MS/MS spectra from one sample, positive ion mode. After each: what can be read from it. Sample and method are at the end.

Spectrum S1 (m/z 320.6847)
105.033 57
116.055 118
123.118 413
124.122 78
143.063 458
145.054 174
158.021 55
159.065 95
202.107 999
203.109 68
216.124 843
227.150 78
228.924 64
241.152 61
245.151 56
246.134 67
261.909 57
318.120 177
Formula: undetermined. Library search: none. It comes off at 202 s.

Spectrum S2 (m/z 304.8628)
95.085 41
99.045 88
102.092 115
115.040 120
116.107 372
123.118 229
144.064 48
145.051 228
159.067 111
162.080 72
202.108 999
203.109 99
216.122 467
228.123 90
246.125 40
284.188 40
Low-mass fragments fit 99.045 C5H7O2+. Formula: undetermined. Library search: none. It comes off at 190 s.

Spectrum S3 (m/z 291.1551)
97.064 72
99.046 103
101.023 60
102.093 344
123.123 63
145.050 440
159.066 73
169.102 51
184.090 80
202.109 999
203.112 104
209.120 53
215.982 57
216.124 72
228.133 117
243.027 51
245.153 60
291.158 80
Low-mass fragments fit 169.102 C13H13+, 102.093 C5H12NO+. Formula: undetermined. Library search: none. It comes off at 244 s.

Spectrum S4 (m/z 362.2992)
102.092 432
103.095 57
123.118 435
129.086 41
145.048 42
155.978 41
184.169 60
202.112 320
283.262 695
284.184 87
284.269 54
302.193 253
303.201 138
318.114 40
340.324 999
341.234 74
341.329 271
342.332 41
Low-mass fragments fit 123.118 C9H15+, 102.092 C5H12NO+. Formula: undetermined. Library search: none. It comes off at 380 s.

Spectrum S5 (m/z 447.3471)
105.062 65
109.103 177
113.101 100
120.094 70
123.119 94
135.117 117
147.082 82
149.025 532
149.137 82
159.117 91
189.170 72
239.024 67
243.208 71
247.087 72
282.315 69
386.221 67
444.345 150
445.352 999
Best ion formula, uncertain: C28H47O4+. Some main peaks are unassigned, so the spectrum may be mixed. It comes off at 541 s.

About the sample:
Instrument: maXis
Method: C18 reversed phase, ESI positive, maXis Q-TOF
Run type: blank
Study: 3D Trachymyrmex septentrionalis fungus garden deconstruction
